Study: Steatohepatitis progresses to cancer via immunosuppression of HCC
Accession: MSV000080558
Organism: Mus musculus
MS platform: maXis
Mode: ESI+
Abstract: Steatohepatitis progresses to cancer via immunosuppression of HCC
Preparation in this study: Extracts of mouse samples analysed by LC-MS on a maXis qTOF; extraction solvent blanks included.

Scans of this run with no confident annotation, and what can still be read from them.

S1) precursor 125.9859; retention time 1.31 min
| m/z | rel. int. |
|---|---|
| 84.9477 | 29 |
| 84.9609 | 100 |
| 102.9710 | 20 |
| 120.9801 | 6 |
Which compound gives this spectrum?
Ion formula probably C3H6Cl2N+. A better scan would help confirm this.
Peak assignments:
84.9609 CH3Cl2+ (loss of C2H3N)

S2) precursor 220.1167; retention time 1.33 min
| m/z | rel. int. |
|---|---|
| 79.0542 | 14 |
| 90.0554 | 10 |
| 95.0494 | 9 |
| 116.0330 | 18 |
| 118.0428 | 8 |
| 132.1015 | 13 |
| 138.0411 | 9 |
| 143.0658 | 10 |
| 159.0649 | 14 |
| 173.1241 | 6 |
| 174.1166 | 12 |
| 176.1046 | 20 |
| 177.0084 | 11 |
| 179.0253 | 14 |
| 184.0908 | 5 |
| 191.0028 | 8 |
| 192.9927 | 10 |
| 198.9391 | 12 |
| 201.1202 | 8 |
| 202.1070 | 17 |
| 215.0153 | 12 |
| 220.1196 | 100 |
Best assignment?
Likely formula C9H17NO5 ([M+H]+, ion C9H18NO5+).

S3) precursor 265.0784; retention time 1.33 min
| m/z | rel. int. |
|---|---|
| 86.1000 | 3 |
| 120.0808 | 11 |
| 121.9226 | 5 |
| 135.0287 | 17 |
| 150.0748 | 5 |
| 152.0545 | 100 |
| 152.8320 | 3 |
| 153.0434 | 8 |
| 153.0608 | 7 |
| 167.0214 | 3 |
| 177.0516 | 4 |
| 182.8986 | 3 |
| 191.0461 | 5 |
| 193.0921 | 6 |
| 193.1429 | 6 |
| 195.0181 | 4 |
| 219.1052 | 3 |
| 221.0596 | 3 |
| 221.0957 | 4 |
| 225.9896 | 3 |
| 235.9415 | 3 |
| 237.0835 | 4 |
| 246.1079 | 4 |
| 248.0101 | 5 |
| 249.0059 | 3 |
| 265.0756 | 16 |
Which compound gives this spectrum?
Ion formula probably C10H14N2NaO5+. Another ion of the same compound would help confirm this.
Peak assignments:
265.0756 C10H14N2NaO5+ (precursor)
237.0835 C9H14N2NaO4+ (loss of CO)
191.0461 C9H7N2O3+ (loss of CH7NaO2)
152.0545 C4H10NO5+
150.0748 C5H12NO4+
135.0287 C4H7O5+
120.0808 C8H10N+

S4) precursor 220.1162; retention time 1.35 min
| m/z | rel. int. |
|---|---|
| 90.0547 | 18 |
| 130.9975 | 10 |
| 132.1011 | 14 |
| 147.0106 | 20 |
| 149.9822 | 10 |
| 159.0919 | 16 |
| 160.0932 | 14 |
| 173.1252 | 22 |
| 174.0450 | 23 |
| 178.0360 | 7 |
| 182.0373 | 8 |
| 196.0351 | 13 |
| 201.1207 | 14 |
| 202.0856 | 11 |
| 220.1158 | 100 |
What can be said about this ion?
The ion is C9H18NO5+. A better scan would help confirm this.

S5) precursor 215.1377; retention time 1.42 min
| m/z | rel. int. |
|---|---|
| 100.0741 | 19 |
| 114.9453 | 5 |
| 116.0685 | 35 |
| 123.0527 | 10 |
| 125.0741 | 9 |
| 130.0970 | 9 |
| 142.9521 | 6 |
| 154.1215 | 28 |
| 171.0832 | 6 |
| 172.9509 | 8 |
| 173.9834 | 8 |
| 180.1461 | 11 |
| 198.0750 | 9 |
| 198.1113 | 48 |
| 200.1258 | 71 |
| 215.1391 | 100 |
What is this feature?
Ion formula probably C10H19N2O3+. A better scan would help confirm this.

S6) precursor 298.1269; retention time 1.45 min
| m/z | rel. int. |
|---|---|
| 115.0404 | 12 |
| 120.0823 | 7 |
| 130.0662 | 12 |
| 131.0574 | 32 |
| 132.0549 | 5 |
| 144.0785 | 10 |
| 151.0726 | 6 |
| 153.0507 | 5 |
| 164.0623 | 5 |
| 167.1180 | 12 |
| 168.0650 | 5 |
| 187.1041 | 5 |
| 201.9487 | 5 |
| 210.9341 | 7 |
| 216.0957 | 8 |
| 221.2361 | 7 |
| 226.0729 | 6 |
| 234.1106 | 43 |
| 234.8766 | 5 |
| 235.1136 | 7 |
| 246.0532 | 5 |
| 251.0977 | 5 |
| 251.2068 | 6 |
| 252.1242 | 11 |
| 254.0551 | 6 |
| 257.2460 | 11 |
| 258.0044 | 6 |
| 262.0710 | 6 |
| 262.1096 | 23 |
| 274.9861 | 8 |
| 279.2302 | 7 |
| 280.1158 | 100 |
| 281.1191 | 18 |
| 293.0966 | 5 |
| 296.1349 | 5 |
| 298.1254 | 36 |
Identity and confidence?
Ion formula probably C14H20NO6+.
Ranked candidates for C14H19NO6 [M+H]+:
COc1ccc(C=NC2C(O)OC(CO)C(O)C2O)cc1: 0.08
CC1=C(C(=O)O)C(CCCCC(=O)O)C(C(=O)O)=C(C)N1: 0.04
something else: 0.88
Peak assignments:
298.1254 C14H20NO6+ (precursor)
280.1158 C14H18NO5+ (loss of H2O)
252.1242 C13H18NO4+ (loss of CH2O2)
234.1106 C13H16NO3+ (loss of CH2O2 + H2O)
168.0650 C8H10NO3+
130.0662 C9H8N+

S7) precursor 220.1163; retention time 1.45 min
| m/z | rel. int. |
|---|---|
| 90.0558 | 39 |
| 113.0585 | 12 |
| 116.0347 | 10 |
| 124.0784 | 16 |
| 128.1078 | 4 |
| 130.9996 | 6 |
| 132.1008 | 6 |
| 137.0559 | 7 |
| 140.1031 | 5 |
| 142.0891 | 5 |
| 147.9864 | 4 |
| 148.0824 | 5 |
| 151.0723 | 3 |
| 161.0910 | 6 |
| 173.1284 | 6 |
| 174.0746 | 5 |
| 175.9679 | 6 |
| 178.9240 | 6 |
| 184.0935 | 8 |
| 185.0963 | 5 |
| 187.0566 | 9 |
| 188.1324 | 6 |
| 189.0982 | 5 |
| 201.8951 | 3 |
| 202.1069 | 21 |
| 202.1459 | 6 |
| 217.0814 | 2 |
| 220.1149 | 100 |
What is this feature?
Likely formula C9H17NO5 ([M+H]+, ion C9H18NO5+).

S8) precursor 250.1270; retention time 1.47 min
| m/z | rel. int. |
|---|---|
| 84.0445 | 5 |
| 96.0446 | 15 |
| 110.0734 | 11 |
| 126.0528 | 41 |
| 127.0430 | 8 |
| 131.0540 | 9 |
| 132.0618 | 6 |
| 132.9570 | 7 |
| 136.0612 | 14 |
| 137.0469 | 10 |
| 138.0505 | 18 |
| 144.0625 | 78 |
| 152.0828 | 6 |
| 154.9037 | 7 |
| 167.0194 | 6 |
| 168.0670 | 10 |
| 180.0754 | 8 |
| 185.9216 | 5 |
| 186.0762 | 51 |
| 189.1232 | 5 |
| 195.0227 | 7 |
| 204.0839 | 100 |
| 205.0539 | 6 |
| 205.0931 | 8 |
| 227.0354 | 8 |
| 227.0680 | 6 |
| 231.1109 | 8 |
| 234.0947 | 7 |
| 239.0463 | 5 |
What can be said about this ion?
Tentatively CCOC1OC(CO)C(O)C(O)C1NC(C)=O (C10H19NO6, [M+H]+).
Ranked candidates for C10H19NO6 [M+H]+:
CCOC1OC(CO)C(O)C(O)C1NC(C)=O: 0.59
something else: 0.41
Peak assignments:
234.0947 C9H16NO6+ (loss of CH4)
204.0839 C8H14NO5+ (loss of C2H6O)
186.0762 C8H12NO4+ (loss of C2H8O2)
136.0612 C4H10NO4+
96.0446 C5H6NO+
84.0445 C4H6NO+

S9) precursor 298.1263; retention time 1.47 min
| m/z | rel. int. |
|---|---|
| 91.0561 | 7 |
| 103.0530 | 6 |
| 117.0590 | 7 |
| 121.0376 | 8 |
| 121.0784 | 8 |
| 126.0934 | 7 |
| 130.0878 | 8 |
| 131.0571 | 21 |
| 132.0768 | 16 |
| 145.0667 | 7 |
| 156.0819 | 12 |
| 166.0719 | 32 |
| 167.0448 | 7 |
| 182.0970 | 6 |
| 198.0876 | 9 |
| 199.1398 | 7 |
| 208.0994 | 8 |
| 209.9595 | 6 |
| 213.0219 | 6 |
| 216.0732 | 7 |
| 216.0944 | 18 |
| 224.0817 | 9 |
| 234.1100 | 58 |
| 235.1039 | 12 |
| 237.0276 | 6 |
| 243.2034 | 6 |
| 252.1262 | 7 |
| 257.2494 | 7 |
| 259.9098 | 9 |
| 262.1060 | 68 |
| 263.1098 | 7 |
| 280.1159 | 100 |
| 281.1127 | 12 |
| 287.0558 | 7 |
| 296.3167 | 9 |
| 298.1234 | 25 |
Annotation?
Ion formula probably C14H20NO6+.
Peak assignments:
280.1159 C14H18NO5+ (loss of H2O)
262.1060 C14H16NO4+ (loss of 2 H2O)
234.1100 C13H16NO3+ (loss of CH2O2 + H2O)
182.0970 C13H12N+
166.0719 C5H12NO5+
156.0819 C11H10N+
103.0530 C8H7+

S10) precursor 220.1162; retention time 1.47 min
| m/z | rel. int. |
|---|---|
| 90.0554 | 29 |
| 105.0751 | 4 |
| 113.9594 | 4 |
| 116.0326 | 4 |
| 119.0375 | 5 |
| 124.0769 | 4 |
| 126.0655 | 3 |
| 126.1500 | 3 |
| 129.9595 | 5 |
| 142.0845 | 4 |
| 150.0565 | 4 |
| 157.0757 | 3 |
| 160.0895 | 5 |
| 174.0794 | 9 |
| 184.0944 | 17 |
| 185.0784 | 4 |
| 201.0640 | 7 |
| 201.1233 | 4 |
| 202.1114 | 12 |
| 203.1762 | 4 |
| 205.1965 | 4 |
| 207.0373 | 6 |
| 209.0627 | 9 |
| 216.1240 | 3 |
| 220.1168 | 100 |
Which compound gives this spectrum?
Likely formula C9H17NO5 ([M+H]+, ion C9H18NO5+).

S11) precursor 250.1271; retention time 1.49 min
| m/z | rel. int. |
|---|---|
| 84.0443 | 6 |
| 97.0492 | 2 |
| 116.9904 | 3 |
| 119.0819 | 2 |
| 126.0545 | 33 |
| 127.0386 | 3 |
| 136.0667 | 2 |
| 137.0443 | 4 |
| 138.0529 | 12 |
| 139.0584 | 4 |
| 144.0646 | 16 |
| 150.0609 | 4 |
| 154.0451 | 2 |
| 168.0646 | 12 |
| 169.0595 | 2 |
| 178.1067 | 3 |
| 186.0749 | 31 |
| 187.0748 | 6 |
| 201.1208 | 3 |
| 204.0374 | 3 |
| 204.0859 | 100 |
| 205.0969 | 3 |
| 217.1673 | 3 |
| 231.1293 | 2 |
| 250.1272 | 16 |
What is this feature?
Tentatively CCOC1OC(CO)C(O)C(O)C1NC(C)=O (C10H19NO6, [M+H]+). Class: Organooxygen compounds.
Ranked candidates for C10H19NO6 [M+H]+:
CCOC1OC(CO)C(O)C(O)C1NC(C)=O: 0.60
something else: 0.40
Peak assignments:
250.1272 C10H20NO6+ (precursor)
204.0859 C8H14NO5+ (loss of C2H6O)
186.0749 C8H12NO4+ (loss of C2H8O2)
168.0646 C8H10NO3+ (loss of C2H10O3)
144.0646 C6H10NO3+
137.0443 C4H9O5+
126.0545 C6H8NO2+
84.0443 C4H6NO+

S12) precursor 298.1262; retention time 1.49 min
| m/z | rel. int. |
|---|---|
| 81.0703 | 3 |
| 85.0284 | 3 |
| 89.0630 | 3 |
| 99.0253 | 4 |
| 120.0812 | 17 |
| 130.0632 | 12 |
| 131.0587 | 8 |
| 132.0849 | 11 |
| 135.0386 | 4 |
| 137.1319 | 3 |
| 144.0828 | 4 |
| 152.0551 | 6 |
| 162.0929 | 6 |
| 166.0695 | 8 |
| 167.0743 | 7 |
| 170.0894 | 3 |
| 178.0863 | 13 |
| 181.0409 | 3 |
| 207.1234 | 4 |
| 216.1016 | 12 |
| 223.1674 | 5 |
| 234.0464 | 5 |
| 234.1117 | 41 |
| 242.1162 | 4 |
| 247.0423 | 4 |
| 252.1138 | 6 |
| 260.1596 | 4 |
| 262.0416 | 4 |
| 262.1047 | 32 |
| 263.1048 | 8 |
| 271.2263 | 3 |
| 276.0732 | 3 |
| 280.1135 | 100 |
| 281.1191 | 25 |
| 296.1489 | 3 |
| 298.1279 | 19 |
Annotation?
The ion is C14H20NO6+. A better scan would help confirm this.

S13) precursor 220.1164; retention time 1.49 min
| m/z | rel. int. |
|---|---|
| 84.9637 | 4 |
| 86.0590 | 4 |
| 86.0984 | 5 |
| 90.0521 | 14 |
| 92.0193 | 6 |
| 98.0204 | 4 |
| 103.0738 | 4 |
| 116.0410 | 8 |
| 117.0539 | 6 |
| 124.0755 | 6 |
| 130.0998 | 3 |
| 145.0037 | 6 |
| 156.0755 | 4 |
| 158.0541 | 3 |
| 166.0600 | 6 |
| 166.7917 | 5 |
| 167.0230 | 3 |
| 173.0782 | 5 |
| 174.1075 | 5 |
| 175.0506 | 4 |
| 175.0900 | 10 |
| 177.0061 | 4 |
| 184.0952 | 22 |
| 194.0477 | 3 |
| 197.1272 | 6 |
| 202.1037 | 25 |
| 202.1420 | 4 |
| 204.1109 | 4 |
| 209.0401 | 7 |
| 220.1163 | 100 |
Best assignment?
The ion is C9H18NO5+.

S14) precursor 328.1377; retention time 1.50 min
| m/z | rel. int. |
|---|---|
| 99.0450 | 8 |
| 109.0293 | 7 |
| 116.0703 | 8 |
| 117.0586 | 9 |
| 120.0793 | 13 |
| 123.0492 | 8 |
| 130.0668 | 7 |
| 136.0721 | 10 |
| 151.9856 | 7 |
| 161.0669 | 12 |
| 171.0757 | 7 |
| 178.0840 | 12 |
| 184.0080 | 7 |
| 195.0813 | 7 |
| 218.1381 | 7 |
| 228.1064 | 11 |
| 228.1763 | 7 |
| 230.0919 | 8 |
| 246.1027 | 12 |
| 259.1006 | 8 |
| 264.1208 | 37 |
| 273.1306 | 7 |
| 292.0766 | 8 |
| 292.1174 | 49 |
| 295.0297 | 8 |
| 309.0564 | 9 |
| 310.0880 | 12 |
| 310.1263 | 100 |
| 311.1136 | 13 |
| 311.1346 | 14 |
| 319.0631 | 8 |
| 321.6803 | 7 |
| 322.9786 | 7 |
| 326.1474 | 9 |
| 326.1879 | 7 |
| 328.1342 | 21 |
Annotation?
Ion formula probably C15H22NO7+.
Peak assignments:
328.1342 C15H22NO7+ (precursor)
311.1136 C15H19O7+ (loss of NH3)
310.1263 C15H20NO6+ (loss of H2O)
292.1174 C15H18NO5+ (loss of 2 H2O)
273.1306 C13H21O6+ (loss of C2HNO)
264.1208 C14H18NO4+ (loss of CH2O2 + H2O)
228.1064 C7H18NO7+
195.0813 C14H11O+
178.0840 C10H12NO2+
120.0793 C8H10N+
116.0703 C5H10NO2+
109.0293 C6H5O2+
99.0450 C5H7O2+

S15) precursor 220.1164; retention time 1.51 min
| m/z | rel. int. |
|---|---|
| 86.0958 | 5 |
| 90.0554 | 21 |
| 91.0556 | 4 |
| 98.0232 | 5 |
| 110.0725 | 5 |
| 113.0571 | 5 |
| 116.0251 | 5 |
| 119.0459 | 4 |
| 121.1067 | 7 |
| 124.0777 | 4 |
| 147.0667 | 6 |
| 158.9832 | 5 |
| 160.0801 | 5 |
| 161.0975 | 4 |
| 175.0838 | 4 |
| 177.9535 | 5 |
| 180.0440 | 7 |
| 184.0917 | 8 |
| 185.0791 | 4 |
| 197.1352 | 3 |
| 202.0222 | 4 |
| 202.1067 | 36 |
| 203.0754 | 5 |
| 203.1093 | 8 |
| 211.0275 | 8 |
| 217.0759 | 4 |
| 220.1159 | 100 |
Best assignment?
Tentatively pantothenic acid, CC(C)(CO)C(O)C(=O)NCCC(=O)O (C9H17NO5, [M+H]+).
Ranked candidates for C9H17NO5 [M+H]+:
pantothenic acid, CC(C)(CO)C(O)C(=O)NCCC(=O)O: 0.58
OCC1C(O)C(CO)N2CC(O)C(O)C12: 0.03
something else: 0.39
Peak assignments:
220.1159 C9H18NO5+ (precursor)
202.1067 C9H16NO4+ (loss of H2O)
185.0791 C9H13O4+ (loss of H2O + NH3)
98.0232 C4H4NO2+
91.0556 C7H7+
90.0554 C3H8NO2+
86.0958 C5H12N+
